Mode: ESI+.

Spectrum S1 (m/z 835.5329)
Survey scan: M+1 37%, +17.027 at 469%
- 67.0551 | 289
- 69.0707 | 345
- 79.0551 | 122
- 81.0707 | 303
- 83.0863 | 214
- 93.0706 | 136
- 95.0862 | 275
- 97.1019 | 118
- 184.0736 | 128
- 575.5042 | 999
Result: The ion is C43H80O13P+. Confidence 0.96. Retention time: 265 s. Collision energy 40.
Peak formulas, by exact mass: 67.0551 = C5H7+; 69.0707 = C5H9+; 79.0551 = C6H7+; 81.0707 = C6H9+; 83.0863 = C6H11+; 93.0706 = C7H9+; 95.0862 = C7H11+; 97.1019 = C7H13+; 184.0736 = C9H12O4+•

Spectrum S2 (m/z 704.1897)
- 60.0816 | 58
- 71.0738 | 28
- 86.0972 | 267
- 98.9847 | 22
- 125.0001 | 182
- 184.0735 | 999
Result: By mass alone: 86.0972 C5H12N+, 60.0816 C3H10N+. Formula: undetermined. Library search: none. Retention time: 266 s. Collision energy 40.

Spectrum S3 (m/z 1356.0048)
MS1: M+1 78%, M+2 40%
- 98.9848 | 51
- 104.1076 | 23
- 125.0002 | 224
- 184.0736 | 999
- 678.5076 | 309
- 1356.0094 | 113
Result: Tentative composition C72H145N2O16P2+. Class: Glycerophospholipids. Confidence 0.54. Retention time: 259 s. Collision energy 40.
Peak formulas, by exact mass: 98.9848 = H4O4P+; 125.0002 = C2H6O4P+; 184.0736 = C5H15NO4P+; 1356.0094 = C72H145N2O16P2+ precursor

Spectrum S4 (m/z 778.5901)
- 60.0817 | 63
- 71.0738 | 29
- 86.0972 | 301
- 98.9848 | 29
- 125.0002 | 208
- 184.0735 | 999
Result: By mass alone: 86.0972 C5H12N+, 60.0817 C3H10N+. Formula: undetermined. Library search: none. The spectrum may be mixed. Retention time: 258 s. Collision energy 40.

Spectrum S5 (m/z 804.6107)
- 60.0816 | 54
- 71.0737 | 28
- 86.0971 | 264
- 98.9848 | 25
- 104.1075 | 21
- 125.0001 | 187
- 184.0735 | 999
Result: Likely formula C44H86NO9P ([M+H]+, ion C44H87NO9P+). Class: Glycerophospholipids. Confidence 0.74. The spectrum may be mixed. Retention time: 262 s. Collision energy 40.
Peak formulas, by exact mass: 60.0816 = C3H10N+; 86.0971 = C5H12N+; 125.0001 = C2H6O4P+; 184.0735 = C9H12O4+•

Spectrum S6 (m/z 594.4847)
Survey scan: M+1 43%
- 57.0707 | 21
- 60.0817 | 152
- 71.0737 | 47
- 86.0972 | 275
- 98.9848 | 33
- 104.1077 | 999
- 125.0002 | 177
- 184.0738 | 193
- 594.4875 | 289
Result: Likely the lipid LPC O-24:0 (C32H68NO6P, [M+H]+). Confidence 0.78. Retention time: 267 s. Collision energy 40.
Peak formulas, by exact mass: 60.0817 = C3H10N+; 86.0972 = C5H12N+; 104.1077 = C5H14NO+; 125.0002 = C2H6O4P+; 184.0738 = C5H15NO4P+; 594.4875 = C32H69NO6P+ precursor

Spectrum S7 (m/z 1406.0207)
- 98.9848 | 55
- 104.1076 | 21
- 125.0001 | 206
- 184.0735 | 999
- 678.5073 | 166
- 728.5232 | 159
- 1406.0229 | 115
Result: Likely the lipid PC 29:0 (C37H74NO8P, [2M+Na]+). Another ion of the same compound would help confirm this. Confidence 0.88. Retention time: 259 s. Collision energy 40.

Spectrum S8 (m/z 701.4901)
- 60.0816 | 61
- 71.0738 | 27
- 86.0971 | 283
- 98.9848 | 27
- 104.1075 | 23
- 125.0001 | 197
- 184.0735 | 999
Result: The ion is C36H72NNaO8P+. What was isolated is the M+1 isotope of that ion. Confidence 0.91. The spectrum may be mixed. Retention time: 259 s. Collision energy 40.

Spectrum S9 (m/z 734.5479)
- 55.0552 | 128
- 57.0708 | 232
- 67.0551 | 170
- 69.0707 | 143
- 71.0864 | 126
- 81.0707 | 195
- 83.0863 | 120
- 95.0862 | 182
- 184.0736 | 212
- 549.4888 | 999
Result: By mass alone: 95.0862 C7H11+, 83.0863 C6H11+, 81.0707 C6H9+, 71.0864 C5H11+, 69.0707 C5H9+, 67.0551 C5H7+, 57.0708 C4H9+, 55.0552 C4H7+. Formula: undetermined. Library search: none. The spectrum may be mixed. Retention time: 271 s. Collision energy 40.

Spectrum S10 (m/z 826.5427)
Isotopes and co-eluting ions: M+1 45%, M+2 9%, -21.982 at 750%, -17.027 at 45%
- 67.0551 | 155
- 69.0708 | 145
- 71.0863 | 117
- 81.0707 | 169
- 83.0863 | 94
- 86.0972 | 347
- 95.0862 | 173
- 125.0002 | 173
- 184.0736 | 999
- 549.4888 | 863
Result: By mass alone: 95.0862 C7H11+, 86.0972 C5H12N+, 83.0863 C6H11+, 81.0707 C6H9+, 71.0863 C5H11+, 69.0708 C5H9+, 67.0551 C5H7+. Formula: undetermined. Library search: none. Retention time: 263 s. Collision energy 40.

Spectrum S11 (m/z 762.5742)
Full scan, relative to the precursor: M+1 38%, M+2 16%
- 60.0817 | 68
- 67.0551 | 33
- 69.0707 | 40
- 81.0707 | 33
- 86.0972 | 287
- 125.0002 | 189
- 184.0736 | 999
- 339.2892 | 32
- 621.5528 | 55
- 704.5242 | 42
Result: By mass alone: 86.0972 C5H12N+, 60.0817 C3H10N+. Formula: undetermined. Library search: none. Retention time: 265 s. Collision energy 40.

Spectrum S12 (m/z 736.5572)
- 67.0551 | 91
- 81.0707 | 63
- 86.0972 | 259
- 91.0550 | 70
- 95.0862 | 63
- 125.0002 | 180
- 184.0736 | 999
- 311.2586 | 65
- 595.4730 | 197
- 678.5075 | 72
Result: By mass alone: 95.0862 C7H11+, 91.0550 C7H7+, 86.0972 C5H12N+, 81.0707 C6H9+, 67.0551 C5H7+. Formula: undetermined. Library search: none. The spectrum may be mixed. Retention time: 260 s. Collision energy 40.

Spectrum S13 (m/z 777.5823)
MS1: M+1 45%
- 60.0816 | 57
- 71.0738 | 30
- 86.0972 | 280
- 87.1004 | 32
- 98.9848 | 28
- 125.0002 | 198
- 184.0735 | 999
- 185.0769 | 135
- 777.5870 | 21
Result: Likely the lipid PC 34:1;O (C42H82NO9P, [M+H]+). What was isolated is the M+1 isotope of that ion. Confidence 0.79. Retention time: 261 s. Collision energy 40.

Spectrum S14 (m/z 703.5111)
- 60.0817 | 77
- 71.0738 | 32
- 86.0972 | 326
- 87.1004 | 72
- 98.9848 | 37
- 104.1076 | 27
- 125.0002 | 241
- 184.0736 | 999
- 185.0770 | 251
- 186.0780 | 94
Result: Lipid PC 30:2 (C38H72NO8P, [M+H]+); chains and positions are not fixed. What was isolated is the M+1 isotope of that ion. Confidence 0.93. The spectrum may be mixed. Retention time: 259 s. Collision energy 40.

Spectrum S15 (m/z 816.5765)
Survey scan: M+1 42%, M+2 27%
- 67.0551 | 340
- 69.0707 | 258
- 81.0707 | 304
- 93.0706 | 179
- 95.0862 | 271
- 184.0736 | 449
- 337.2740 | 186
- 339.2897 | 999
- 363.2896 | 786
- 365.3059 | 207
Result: Tentative composition C44H83NO10P+. Confidence 0.88. Retention time: 272 s. Collision energy 40.
Peak formulas, by exact mass: 67.0551 = C5H7+; 69.0707 = C5H9+; 81.0707 = C6H9+; 93.0706 = C7H9+; 95.0862 = C7H11+; 184.0736 = C5H15NO4P+

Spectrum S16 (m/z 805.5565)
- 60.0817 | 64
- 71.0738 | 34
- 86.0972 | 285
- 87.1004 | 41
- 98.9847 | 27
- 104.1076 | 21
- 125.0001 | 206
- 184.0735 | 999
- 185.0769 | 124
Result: Lipid PC 38:7 (C46H78NO8P, [M+H]+); chains and positions are not fixed. What was isolated is the M+1 isotope of that ion. Confidence 0.92. The spectrum may be mixed. Retention time: 261 s. Collision energy 40.

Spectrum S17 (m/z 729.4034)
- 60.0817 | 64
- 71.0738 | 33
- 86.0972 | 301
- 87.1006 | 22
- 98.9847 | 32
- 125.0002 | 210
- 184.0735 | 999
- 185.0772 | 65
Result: By mass alone: 86.0972 C5H12N+, 60.0817 C3H10N+. Formula: undetermined. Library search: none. Retention time: 274 s. Collision energy 40.

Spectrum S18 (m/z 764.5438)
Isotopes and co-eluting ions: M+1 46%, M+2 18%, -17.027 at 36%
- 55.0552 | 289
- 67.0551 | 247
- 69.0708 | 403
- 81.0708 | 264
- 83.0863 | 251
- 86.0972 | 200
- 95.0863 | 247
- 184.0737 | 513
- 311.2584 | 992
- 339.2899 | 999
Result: The ion is C40H79NO10P+. Confidence 0.92. Retention time: 257 s. Collision energy 40.
Peak formulas, by exact mass: 55.0552 = C4H7+; 67.0551 = C5H7+; 69.0708 = C5H9+; 81.0708 = C6H9+; 83.0863 = C6H11+; 95.0863 = C7H11+; 184.0737 = C5H15NO4P+

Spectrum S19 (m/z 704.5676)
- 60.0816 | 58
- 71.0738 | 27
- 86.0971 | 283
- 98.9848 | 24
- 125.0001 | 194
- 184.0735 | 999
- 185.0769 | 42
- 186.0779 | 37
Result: By mass alone: 86.0971 C5H12N+, 60.0816 C3H10N+. Formula: undetermined. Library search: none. The spectrum may be mixed. Retention time: 262 s. Collision energy 40.

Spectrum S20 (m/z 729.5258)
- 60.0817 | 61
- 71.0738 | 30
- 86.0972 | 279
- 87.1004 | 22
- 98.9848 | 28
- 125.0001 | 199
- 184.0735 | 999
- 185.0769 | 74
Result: Likely the lipid PC 32:3 (C40H74NO8P, [M+H]+). What was isolated is the M+1 isotope of that ion. Confidence 0.89. Retention time: 270 s. Collision energy 40.

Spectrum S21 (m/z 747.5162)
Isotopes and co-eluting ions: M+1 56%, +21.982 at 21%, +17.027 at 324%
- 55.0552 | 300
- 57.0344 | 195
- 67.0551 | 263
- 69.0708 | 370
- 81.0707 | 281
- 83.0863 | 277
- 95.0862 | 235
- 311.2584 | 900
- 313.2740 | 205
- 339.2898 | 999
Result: By mass alone: 95.0862 C7H11+, 83.0863 C6H11+, 81.0707 C6H9+, 69.0708 C5H9+, 67.0551 C5H7+, 57.0344 C3H5O+, 55.0552 C4H7+. Formula: undetermined. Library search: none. Retention time: 259 s. Collision energy 40.

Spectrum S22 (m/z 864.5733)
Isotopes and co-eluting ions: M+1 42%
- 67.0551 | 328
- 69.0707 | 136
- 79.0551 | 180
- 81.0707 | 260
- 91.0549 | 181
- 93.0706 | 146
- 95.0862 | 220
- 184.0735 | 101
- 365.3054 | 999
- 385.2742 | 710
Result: Tentative composition C48H83NO10P+. Confidence 0.52. Retention time: 256 s. Collision energy 40.
Peak formulas, by exact mass: 67.0551 = C5H7+; 69.0707 = C5H9+; 79.0551 = C6H7+; 81.0707 = C6H9+; 91.0549 = C7H7+; 93.0706 = C7H9+; 95.0862 = C7H11+; 184.0735 = C5H15NO4P+; 385.2742 = C18H42O6P+

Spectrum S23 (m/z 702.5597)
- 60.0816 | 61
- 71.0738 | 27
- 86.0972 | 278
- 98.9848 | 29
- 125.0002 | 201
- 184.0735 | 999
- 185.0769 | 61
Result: Likely the lipid SM 34:2;O2 (C39H77N2O6P, [M+H]+). What was isolated is the M+1 isotope of that ion. Confidence 0.80. The spectrum may be mixed. Retention time: 258 s. Collision energy 40.

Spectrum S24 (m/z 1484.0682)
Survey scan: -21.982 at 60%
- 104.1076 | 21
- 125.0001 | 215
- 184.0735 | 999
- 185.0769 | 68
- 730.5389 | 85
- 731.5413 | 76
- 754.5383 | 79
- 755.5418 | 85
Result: Tentatively the lipid PE 36:3 (C41H76NO8P, [2M+H]+). Another ion of the same compound would help confirm this. Confidence 0.60. Retention time: 268 s. Collision energy 40.
Peak formulas, by exact mass: 125.0001 = C2H6O4P+; 184.0735 = C9H12O4+•

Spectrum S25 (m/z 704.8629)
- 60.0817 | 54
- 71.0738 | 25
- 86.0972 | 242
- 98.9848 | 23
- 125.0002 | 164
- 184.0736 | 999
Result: By mass alone: 86.0972 C5H12N+, 60.0817 C3H10N+. Formula: undetermined. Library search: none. Retention time: 271 s. Collision energy 40.

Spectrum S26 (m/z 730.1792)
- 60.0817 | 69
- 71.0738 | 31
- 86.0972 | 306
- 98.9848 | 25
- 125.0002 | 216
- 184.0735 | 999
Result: By mass alone: 86.0972 C5H12N+, 60.0817 C3H10N+. Candidate ion formulas, none certain: C23H41NO23P+ (score 0.13, explains 96%); C28H37NNaO20+ (score 0.09, explains 96%). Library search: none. The spectrum may be mixed. Retention time: 274 s. Collision energy 40.

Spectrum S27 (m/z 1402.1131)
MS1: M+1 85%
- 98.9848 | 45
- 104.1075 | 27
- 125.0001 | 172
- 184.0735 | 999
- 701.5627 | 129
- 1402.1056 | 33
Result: Likely the lipid SM 34:2;O2 (C39H77N2O6P, [2M+H]+). Another ion of the same compound would help confirm this. Confidence 0.86. Retention time: 260 s. Collision energy 40.
Peak formulas, by exact mass: 98.9848 = H4O4P+; 125.0001 = C2H6O4P+; 1402.1056 = C78H155N4O12P2+ precursor

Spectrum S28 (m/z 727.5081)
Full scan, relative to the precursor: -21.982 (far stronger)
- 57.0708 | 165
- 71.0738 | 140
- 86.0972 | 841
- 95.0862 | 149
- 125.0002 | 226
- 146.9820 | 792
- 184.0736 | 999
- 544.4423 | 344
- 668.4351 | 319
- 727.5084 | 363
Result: Likely the lipid PC 32:4 (C40H72NO8P, [M+H]+). What was isolated is the M+1 isotope of that ion. Confidence 0.85. Retention time: 264 s. Collision energy 40.

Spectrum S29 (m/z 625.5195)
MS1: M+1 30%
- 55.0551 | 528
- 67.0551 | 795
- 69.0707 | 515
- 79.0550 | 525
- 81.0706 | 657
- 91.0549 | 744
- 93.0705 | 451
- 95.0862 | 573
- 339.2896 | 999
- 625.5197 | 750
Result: The ion is C41H69O4+. Class: Glycerolipids. Confidence 0.99. Retention time: 272 s. Collision energy 40.
Peak formulas, by exact mass: 55.0551 = C4H7+; 67.0551 = C5H7+; 69.0707 = C5H9+; 79.0550 = C6H7+; 81.0706 = C6H9+; 91.0549 = C7H7+; 93.0705 = C7H9+; 95.0862 = C7H11+; 625.5197 = C41H69O4+ precursor

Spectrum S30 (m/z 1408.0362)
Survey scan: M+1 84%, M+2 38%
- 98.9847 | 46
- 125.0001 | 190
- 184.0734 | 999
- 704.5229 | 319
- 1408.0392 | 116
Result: Likely the lipid PC 30:1 (C38H74NO8P, [2M+H]+). Another ion of the same compound would help confirm this. Confidence 0.79. Retention time: 268 s. Collision energy 40.
Peak formulas, by exact mass: 98.9847 = H4O4P+; 125.0001 = C2H6O4P+; 184.0734 = C9H12O4+•; 1408.0392 = C76H149N2O16P2+ precursor

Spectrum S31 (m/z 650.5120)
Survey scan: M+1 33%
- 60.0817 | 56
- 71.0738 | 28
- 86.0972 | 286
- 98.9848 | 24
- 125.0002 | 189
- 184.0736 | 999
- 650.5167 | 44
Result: Likely the lipid PC O-27:0 (C35H72NO7P, [M+H]+). Confidence 0.88. Retention time: 262 s. Collision energy 40.
Peak formulas, by exact mass: 60.0817 = C3H10N+; 86.0972 = C5H12N+; 125.0002 = C2H6O4P+; 184.0736 = C5H15NO4P+; 650.5167 = C35H73NO7P+ precursor

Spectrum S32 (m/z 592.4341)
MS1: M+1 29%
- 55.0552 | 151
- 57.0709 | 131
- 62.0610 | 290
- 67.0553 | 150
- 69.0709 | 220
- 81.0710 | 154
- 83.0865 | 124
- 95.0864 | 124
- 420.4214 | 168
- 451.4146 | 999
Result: The ion is C31H63NO7P+. Confidence 0.99. Retention time: 256 s. Collision energy 40.
Peak formulas, by exact mass: 55.0552 = C4H7+; 57.0709 = C4H9+; 62.0610 = C2H8NO+; 67.0553 = C5H7+; 69.0709 = C5H9+; 81.0710 = C6H9+; 83.0865 = C6H11+; 95.0864 = C7H11+; 420.4214 = C28H54NO+

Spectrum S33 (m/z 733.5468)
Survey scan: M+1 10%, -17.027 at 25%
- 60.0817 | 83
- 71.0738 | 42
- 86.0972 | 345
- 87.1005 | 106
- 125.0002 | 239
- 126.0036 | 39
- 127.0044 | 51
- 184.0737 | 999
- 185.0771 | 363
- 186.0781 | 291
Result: Tentative composition C39H78N2O8P+. Another ion of the same compound would help confirm this. Confidence 0.72. Retention time: 273 s. Collision energy 40.
Peak formulas, by exact mass: 60.0817 = C3H10N+; 86.0972 = C5H12N+; 125.0002 = C2H6O4P+; 184.0737 = C5H15NO4P+; 186.0781 = C8H12NO4+

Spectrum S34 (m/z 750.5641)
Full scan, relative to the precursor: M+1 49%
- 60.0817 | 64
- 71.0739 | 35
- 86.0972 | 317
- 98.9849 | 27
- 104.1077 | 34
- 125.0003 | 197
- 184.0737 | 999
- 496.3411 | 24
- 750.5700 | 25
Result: The ion is C40H81NO9P+. Class: Glycerophospholipids. Confidence 1.00. Retention time: 260 s. Collision energy 40.
Peak formulas, by exact mass: 60.0817 = C3H10N+; 86.0972 = C5H12N+; 125.0003 = C2H6O4P+; 184.0737 = C5H15NO4P+; 750.5700 = C40H81NO9P+ precursor

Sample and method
Organism or sample type: Homo sapiens
Acquired on: Thermo Q Exactive HF hybrid Orbitrap
Treatment: mock infection (DMEM only)
Material: A549 cells
Strain: A549
Time: 4 days
Study: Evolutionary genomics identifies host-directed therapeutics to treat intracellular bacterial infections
